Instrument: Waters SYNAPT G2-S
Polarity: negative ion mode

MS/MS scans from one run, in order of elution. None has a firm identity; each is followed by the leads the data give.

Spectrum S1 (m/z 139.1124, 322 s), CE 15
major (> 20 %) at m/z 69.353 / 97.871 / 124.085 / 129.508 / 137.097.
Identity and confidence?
C9H15O-; most likely C9H16O as [M-H]-. No structure assigned. Some main peaks are unassigned, so the spectrum may be mixed.

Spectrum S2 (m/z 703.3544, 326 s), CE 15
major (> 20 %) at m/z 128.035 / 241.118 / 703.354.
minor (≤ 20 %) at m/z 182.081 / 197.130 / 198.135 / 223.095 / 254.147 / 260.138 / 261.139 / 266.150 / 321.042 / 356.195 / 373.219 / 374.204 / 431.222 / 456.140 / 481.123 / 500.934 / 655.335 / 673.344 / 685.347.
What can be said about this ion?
Precursor loses H2O to 685.347, CH2O to 673.344. Tentative formulas, best first: C35H51N4O11- (score 0.11, explains 92%).

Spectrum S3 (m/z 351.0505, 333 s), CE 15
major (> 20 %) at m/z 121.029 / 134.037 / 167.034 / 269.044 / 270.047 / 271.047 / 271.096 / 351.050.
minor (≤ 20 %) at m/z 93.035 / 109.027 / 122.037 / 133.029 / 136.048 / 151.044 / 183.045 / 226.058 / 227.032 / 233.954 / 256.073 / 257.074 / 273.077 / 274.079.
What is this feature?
Precursor loses SO3 to 271.096. Tentative formulas, best first: C11H15N2O9S- (score 0.14, explains 90%).

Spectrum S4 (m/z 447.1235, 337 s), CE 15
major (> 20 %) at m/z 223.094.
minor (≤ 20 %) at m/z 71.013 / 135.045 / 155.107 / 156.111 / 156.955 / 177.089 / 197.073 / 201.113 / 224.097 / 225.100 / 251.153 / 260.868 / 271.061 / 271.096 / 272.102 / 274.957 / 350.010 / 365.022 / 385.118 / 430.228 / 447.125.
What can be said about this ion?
Tentative formulas, best first: C17H23N2O12- (score 0.26, explains 78%); C21H23N2O7S- (score 0.20, explains 78%).

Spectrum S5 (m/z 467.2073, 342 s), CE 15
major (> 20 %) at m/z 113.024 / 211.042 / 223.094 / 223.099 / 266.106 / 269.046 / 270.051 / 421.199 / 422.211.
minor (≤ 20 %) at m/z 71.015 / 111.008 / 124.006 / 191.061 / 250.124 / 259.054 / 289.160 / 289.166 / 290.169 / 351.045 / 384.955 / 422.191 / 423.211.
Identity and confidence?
Precursor loses CH2O2 to 421.199. Tentative formulas, best first: C19H35N2O9S- (score 0.31, explains 89%).

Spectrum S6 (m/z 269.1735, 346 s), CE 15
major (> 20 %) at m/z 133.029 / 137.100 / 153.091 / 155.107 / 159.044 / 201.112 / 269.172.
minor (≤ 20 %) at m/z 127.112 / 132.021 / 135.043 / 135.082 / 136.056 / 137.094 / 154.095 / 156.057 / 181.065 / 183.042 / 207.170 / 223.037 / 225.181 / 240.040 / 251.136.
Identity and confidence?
The ion is C15H25O4-. This scan alone may not settle the call. The spectrum may be mixed.

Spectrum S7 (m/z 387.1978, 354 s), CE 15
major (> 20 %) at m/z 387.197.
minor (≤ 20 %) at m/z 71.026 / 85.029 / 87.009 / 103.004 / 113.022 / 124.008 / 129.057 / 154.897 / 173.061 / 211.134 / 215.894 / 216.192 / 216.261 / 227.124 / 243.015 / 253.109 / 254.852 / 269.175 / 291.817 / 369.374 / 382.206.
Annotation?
Unassigned.

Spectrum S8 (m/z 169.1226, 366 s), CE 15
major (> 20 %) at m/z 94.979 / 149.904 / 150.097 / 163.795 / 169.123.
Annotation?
Best ion formula, uncertain: C10H17O2-. Some main peaks are unassigned, so the spectrum may be mixed.
